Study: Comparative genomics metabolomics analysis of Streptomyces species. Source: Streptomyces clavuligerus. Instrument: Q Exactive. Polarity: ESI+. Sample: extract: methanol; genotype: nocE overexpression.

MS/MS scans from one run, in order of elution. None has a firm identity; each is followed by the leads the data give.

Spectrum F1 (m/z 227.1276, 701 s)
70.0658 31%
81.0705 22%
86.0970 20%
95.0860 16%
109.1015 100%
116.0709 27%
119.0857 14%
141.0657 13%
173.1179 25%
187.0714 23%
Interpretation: Precursor loses C5H8O4 to 95.0860, C6H10O4 to 81.0705. By mass alone: 173.1179 C9H17O3+, 119.0857 C9H11+, 109.1015 C8H13+, 95.0860 C7H11+, 86.0970 C5H12N+, 81.0705 C6H9+, 70.0658 C4H8N+. Possible markers: 86.0970 (leucine or isoleucine immonium), 70.0658 (proline immonium). Formula: undetermined. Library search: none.

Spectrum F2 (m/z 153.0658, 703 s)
89.0025 13%
93.0704 20%
97.0652 15% [C6H9O+ (loss of CN2O)]
107.0607 41% [C6H7N2+ (loss of CH2O2)]
107.0858 22%
109.0763 14% [C6H9N2+ (loss of CO2)]
111.0807 17%
125.0711 29% [C6H9N2O+ (loss of CO)]
135.1169 11%
153.0658 100% [precursor]
Interpretation: C7H9N2O2+; most likely C7H8N2O2 as [M+H]+. No structure assigned.

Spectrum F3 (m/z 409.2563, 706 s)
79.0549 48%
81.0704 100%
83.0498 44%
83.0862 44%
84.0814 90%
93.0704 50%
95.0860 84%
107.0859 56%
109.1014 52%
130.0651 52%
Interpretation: By mass alone: 130.0651 C9H8N+, 109.1014 C8H13+, 107.0859 C8H11+, 95.0860 C7H11+, 93.0704 C7H9+, 84.0814 C5H10N+, 83.0862 C6H11+, 83.0498 C5H7O+, 81.0704 C6H9+, 79.0549 C6H7+. Possible markers: 130.0651 (indole methylene), 84.0814 (lysine or pipecolate immonium). Formula: undetermined. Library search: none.

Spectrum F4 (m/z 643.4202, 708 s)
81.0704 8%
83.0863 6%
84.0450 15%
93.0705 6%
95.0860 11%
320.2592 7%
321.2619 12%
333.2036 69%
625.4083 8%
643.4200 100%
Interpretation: By mass alone: 95.0860 C7H11+, 93.0705 C7H9+, 84.0450 C4H6NO+, 83.0863 C6H11+, 81.0704 C6H9+. Possible markers: 84.0450 (glutamate or glutamine fragment). Formula: undetermined. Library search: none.

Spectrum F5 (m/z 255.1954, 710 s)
81.0705 53% [C6H9+ (loss of C9H18O3)]
95.0860 50% [C7H11+ (loss of C8H16O3)]
117.0701 39% [C9H9+ (loss of C6H18O3)]
131.0856 100% [C10H11+ (loss of C5H16O3)]
145.1012 95%
157.1012 42% [C12H13+ (loss of C3H14O3)]
159.1169 81% [C12H15+ (loss of C3H12O3)]
171.1168 44% [C13H15+ (loss of C2H12O3)]
173.1326 56% [C13H17+ (loss of C2H10O3)]
239.1799 67%
Interpretation: Best ion formula, uncertain: C15H27O3+.

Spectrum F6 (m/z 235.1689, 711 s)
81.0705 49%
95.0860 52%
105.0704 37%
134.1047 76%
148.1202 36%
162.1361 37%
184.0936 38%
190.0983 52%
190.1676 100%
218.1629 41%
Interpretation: C15H23O2+; most likely C15H22O2 as [M+H]+. No structure assigned. Some main peaks are unassigned, so the spectrum may be mixed.

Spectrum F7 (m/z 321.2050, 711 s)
81.0705 13% [C6H9+]
95.0860 13% [C7H11+]
97.1016 10% [C7H13+]
107.0859 12% [C8H11+]
109.1015 9% [C8H13+]
119.0858 13% [C9H11+]
271.1694 9% [C18H23O2+ (loss of CH6O2)]
289.1795 100% [C18H25O3+ (loss of CH4O)]
303.2314 10%
321.2039 29% [precursor]
Interpretation: C19H29O4+; most likely C19H28O4 as [M+H]+. No structure assigned.
Ranked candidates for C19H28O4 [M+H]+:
  CCC1=C(C=CC(=O)CCCCCCCC(=O)OC)CCC1=O: 34%
  something else: 66%

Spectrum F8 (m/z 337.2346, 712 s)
81.0705 98% [C6H9+]
83.0861 49% [C6H11+]
93.0704 65% [C7H9+]
95.0860 100% [C7H11+]
107.0858 52% [C8H11+]
109.1015 60% [C8H13+]
119.0858 42% [C9H11+]
121.1014 52% [C9H13+]
145.1011 45% [C11H13+ (loss of C7H21NaO4)]
211.0941 59% [C9H16NaO4+ (loss of C9H18)]
Interpretation: Best ion formula, uncertain: C18H34NaO4+. This spectrum alone may not be enough to confirm it.

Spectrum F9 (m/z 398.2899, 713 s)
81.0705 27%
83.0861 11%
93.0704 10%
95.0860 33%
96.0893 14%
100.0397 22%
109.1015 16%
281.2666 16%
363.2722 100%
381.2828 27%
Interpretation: Composition C22H40NO5+; not identified further. This scan alone may not settle the call. Some main peaks are unassigned, so the spectrum may be mixed.

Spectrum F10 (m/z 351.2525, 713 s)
79.0548 42% [C6H7+]
81.0705 86% [C6H9+]
93.0704 65% [C7H9+]
95.0860 79% [C7H11+]
107.0859 50% [C8H11+]
109.1015 38% [C8H13+]
121.1014 48% [C9H13+]
135.1169 36% [C10H15+]
243.2107 46% [C18H27+ (loss of C3H8O4)]
261.2212 100% [C18H29O+ (loss of C3H6O3)]
Interpretation: A weak lead: FA 18:3 ester of lactic acid, C21H34O4, [M+H]+.

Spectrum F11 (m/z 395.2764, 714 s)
79.0547 5% [C6H7+]
81.0705 10% [C6H9+]
93.0703 6% [C7H9+]
95.0859 7% [C7H11+]
107.0858 6% [C8H11+]
109.1015 5% [C8H13+]
121.1013 5% [C9H13+]
359.2592 5% [C23H35O3+ (loss of 2 H2O)]
377.2663 19%
395.2778 100% [precursor]
Interpretation: Best ion formula, uncertain: C23H39O5+.

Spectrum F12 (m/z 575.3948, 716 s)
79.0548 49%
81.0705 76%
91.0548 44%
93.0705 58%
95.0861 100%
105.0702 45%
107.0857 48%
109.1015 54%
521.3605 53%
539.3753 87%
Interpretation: Precursor loses 2 H2O to 539.3753. By mass alone: 109.1015 C8H13+, 107.0857 C8H11+, 105.0702 C8H9+, 95.0861 C7H11+, 93.0705 C7H9+, 91.0548 C7H7+, 81.0705 C6H9+, 79.0548 C6H7+. Possible markers: 91.0548 (benzyl or tropylium). Formula: undetermined. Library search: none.

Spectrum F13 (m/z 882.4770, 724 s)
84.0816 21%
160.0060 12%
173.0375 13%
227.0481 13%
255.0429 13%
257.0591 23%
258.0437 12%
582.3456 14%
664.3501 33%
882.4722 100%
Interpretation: Formula: undetermined. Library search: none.

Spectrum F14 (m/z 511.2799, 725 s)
81.0705 81% [C6H9+]
93.0703 58% [C7H9+]
95.0860 65% [C7H11+]
100.0397 73% [C4H6NO2+]
109.1014 64% [C8H13+]
154.0497 78% [C7H8NO3+]
404.2210 72% [C23H32O6+•]
422.2324 68% [C26H32NO4+ (loss of C3H7NO2)]
477.2675 61%
495.2768 100%
Interpretation: C29H39N2O6+; most likely C29H38N2O6 as [M+H]+. No structure assigned. This scan alone may not settle the call.
Ranked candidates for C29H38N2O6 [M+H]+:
  Maltophilin, CCC1CC2CC3C4CC=CC(=O)NCCC(O)C5NC(=O)C(=C(O)C=CC4CC(=O)C3C2C1C)C5=O: 28%
  10-epi-FI-2, CCC1CC2CC3C4CC=CC(=O)NCCCC5NC(=O)C(=C(O)C=CC4CC(=O)C3C2(O)C1C)C5=O: 9%
  something else: 63%

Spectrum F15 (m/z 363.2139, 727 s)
79.0549 41% [C6H7+]
81.0704 78% [C6H9+]
93.0703 64% [C7H9+]
95.0860 82% [C7H11+]
107.0859 49% [C8H11+]
109.1014 54% [C8H13+]
116.0707 41%
121.1013 43% [C9H13+]
203.0524 100%
347.2573 43%
Interpretation: Composition C19H32NaO5+; not identified further. Another ion of the same compound would help confirm this.

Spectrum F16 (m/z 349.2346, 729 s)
79.0548 20% [C6H7+]
81.0704 29% [C6H9+]
93.0704 25% [C7H9+]
107.0859 19% [C8H11+]
124.1122 22%
125.1156 23%
136.0524 100% [C8H8O2+•]
137.0560 43%
151.1118 19% [C10H15O+ (loss of C9H19NaO3)]
277.2160 42% [C18H29O2+ (loss of CH5NaO2)]
Interpretation: Best ion formula, uncertain: C19H34NaO4+. Another ion of the same compound would help confirm this.

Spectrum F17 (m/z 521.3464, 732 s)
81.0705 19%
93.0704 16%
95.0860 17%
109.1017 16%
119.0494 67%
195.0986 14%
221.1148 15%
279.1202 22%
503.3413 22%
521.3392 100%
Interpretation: By mass alone: 109.1017 C8H13+, 95.0860 C7H11+, 93.0704 C7H9+, 81.0705 C6H9+. Formula: undetermined. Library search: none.

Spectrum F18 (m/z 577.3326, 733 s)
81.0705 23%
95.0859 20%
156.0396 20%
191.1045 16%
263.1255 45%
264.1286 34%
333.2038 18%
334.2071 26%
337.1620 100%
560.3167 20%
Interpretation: By mass alone: 95.0859 C7H11+, 81.0705 C6H9+. Formula: undetermined. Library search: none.

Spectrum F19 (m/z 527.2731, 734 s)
81.0705 30% [C6H9+]
95.0861 32% [C7H11+]
107.0859 35% [C8H11+]
109.1015 27% [C8H13+]
121.1014 30% [C9H13+]
277.1584 31% [C20H21O+]
400.1912 27% [C26H26NO3+ (loss of C3H13NO4)]
418.2019 54% [C26H28NO4+ (loss of C3H11NO3)]
491.2547 100% [C29H35N2O5+ (loss of 2 H2O)]
509.2652 52% [C29H37N2O6+ (loss of H2O)]
Interpretation: C29H39N2O7+; most likely C29H38N2O7 as [M+H]+. No structure assigned.
Ranked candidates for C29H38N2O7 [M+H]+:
  10-epi-hydroxymaltophilin, CCC1CC2CC3C4CC=CC(=O)NCCC(O)C5NC(=O)C(=C(O)C=CC4CC(=O)C3C2(O)C1C)C5=O: 17%
  something else: 83%

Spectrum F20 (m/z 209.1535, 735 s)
81.0341 15% [C5H5O+ (loss of C8H16O)]
81.0705 20% [C6H9+ (loss of C7H12O2)]
83.0861 13% [C6H11+ (loss of C7H10O2)]
91.0548 13% [C7H7+ (loss of C6H14O2)]
95.0860 21% [C7H11+ (loss of C6H10O2)]
109.0652 10% [C7H9O+ (loss of C6H12O)]
109.1015 18% [C8H13+ (loss of C5H8O2)]
119.0494 100%
119.0858 10% [C9H11+ (loss of C4H10O2)]
123.1170 10% [C9H15+ (loss of C4H6O2)]
Interpretation: Composition C13H21O2+; not identified further.

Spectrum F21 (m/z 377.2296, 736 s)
79.0548 5% [C6H7+]
81.0705 8% [C6H9+]
93.0703 7% [C7H9+]
95.0860 6% [C7H11+]
121.1013 5% [C9H13+]
218.1902 6%
289.2500 16% [C18H34NaO+ (loss of C2O4)]
317.2084 45% [C18H30NaO3+ (loss of C2H4O2)]
359.2561 16%
377.2303 100% [precursor]
Interpretation: C20H34NaO5+; most likely C20H34O5 as [M+Na]+. No structure assigned.

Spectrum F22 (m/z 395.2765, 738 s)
79.0548 15% [C6H7+]
81.0704 20% [C6H9+]
93.0703 23% [C7H9+]
95.0860 20% [C7H11+]
107.0858 17% [C8H11+]
117.0548 40% [C5H9O3+]
121.1014 13% [C9H13+]
261.2210 24%
377.2662 23% [C19H33N6O2+ (loss of H2O)]
395.2773 100% [precursor]
Interpretation: Best ion formula, uncertain: C19H35N6O3+. Another ion of the same compound would help confirm this.

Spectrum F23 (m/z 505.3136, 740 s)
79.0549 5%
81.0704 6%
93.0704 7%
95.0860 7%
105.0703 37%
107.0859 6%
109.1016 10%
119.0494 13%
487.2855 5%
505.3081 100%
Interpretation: By mass alone: 109.1016 C8H13+, 107.0859 C8H11+, 105.0703 C8H9+, 95.0860 C7H11+, 93.0704 C7H9+, 81.0704 C6H9+, 79.0549 C6H7+. Ranked ion formulas (unconfirmed): C27H46NaO7+, score 0.26. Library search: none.

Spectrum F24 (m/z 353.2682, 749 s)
79.0548 53% [C6H7+]
81.0705 90% [C6H9+]
83.0861 82% [C6H11+]
93.0704 76% [C7H9+]
95.0860 87% [C7H11+]
107.0858 66% [C8H11+]
109.1015 49% [C8H13+]
121.1014 80% [C9H13+]
135.1168 52% [C10H15+]
353.2689 100% [precursor]
Interpretation: Likely the lipid MG 18:3 (C21H36O4, [M+H]+).

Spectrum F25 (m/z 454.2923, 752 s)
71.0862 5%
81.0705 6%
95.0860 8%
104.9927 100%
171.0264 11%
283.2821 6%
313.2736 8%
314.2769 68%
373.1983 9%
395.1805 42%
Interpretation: Best ion formula, uncertain: C21H45NO7P+. Some main peaks are unassigned, so the spectrum may be mixed.

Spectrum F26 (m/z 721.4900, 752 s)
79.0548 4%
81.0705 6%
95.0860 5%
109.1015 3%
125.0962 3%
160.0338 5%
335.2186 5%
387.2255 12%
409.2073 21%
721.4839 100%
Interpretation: By mass alone: 125.0962 C8H13O+, 109.1015 C8H13+, 95.0860 C7H11+, 81.0705 C6H9+, 79.0548 C6H7+. Formula: undetermined. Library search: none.

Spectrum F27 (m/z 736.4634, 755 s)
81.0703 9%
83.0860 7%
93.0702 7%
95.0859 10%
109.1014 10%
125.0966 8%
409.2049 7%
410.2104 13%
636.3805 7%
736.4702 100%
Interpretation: By mass alone: 125.0966 C8H13O+, 109.1014 C8H13+, 95.0859 C7H11+, 93.0702 C7H9+, 83.0860 C6H11+, 81.0703 C6H9+. Formula: undetermined. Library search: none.

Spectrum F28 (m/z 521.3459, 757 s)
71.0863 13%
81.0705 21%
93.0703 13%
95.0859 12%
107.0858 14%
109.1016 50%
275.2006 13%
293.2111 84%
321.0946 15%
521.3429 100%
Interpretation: By mass alone: 109.1016 C8H13+, 107.0858 C8H11+, 95.0859 C7H11+, 93.0703 C7H9+, 81.0705 C6H9+, 71.0863 C5H11+. Ranked ion formulas (unconfirmed): C30H49O7+, score 0.40. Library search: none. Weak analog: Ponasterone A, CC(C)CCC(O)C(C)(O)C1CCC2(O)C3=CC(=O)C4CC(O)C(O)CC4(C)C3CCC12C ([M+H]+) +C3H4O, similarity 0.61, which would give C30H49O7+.

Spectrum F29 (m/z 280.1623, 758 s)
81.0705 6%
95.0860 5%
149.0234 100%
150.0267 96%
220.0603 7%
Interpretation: C16H23O4+; most likely C16H22O4 as [M+H]+. No structure assigned. Likely class: Benzene and substituted derivatives. What was isolated is the M+1 isotope of that ion.

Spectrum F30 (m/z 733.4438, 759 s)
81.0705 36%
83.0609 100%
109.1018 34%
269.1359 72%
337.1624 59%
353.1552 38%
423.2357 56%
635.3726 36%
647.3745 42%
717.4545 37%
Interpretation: By mass alone: 109.1018 C8H13+, 83.0609 C4H7N2+, 81.0705 C6H9+. Formula: undetermined. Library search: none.

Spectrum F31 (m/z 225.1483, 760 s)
81.0341 100% [C5H5O+ (loss of C8H16O2)]
81.0705 54% [C6H9+ (loss of C7H12O3)]
83.0497 30% [C5H7O+ (loss of C8H14O2)]
83.0861 63% [C6H11+ (loss of C7H10O3)]
85.0290 36% [C4H5O2+ (loss of C9H16O)]
91.0548 27% [C7H7+ (loss of C6H14O3)]
95.0496 46% [C6H7O+ (loss of C7H14O2)]
95.0860 53% [C7H11+ (loss of C6H10O3)]
109.1015 38% [C8H13+ (loss of C5H8O3)]
193.1223 67% [C12H17O2+ (loss of CH4O)]
Interpretation: C13H21O3+; most likely C13H20O3 as [M+H]+. No structure assigned. Likely class: Fatty Acyls.
Ranked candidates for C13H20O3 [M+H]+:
  methyl 8-(furan-2-yl)octanoate, COC(=O)CCCCCCCc1ccco1: 11%
  something else: 89%

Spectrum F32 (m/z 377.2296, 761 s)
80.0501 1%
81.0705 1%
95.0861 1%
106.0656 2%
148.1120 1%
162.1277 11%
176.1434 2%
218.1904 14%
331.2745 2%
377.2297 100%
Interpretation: By mass alone: 162.1277 C11H16N+, 148.1120 C10H14N+, 106.0656 C7H8N+, 95.0861 C7H11+, 81.0705 C6H9+, 80.0501 C5H6N+. Formula: undetermined. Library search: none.

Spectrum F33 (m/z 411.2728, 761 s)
79.0549 20% [C6H7+]
81.0705 34% [C6H9+]
93.0704 28% [C7H9+]
95.0860 20% [C7H11+]
107.0860 23% [C8H11+]
109.1016 100% [C8H13+]
117.0549 27% [C5H9O3+]
151.1119 19% [C10H15O+]
277.2162 64% [C18H29O2+ (loss of C5H10O4)]
393.2628 38% [C23H37O5+ (loss of H2O)]
Interpretation: Best ion formula, uncertain: C23H39O6+.

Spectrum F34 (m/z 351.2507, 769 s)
79.0549 44% [C6H7+]
81.0705 100% [C6H9+]
93.0704 61% [C7H9+]
95.0860 90% [C7H11+]
107.0859 54% [C8H11+]
109.1016 58% [C8H13+]
121.1014 52% [C9H13+]
135.1169 37% [C10H15+]
243.2107 37% [C18H27+ (loss of C3H8O4)]
261.2212 75% [C18H29O+ (loss of C3H6O3)]
Interpretation: A weak lead: FA 18:3 ester of lactic acid, C21H34O4, [M+H]+.
